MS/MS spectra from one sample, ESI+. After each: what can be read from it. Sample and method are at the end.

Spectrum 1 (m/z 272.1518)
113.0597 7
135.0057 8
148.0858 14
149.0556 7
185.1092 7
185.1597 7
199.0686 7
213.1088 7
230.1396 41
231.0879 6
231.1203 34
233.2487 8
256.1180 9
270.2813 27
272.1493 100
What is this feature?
Precursor loses C2H2O to 230.1396. Eluted at 10.1 min.

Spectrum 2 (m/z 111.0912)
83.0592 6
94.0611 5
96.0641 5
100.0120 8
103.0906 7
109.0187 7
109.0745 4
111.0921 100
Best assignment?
Ion formula C6H11N2+; adduct and structure open. This scan alone may not settle the call. Eluted at 10.2 min.

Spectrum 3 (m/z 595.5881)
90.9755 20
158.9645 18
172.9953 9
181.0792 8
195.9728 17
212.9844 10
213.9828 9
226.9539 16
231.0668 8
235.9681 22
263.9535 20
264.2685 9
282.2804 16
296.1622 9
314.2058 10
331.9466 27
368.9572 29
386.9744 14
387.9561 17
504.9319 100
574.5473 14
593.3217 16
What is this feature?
Likely inorganic or metal-containing ion. Eluted at 10.4 min.

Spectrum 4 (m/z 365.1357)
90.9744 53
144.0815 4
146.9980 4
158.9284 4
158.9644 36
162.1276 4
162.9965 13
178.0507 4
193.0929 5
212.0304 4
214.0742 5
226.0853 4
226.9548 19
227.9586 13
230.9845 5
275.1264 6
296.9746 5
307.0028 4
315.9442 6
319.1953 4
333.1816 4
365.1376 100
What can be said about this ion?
Fragments with one fitting formula: 162.1276 C11H16N+, 144.0815 C10H10N+. Eluted at 10.5 min.

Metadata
Sample origin: Homo sapiens
MS platform: impact
Preparation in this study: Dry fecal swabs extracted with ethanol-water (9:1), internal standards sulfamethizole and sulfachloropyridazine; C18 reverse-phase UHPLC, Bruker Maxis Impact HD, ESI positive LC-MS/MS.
Sample: material: feces; extract: ethanol-water (9:1); time: day 6; method: C18 reverse phase, ESI positive, Maxis Impact HD; clinical group: healthy
Dataset: Malawi Legume Study
Keywords: Stool, metabolomics
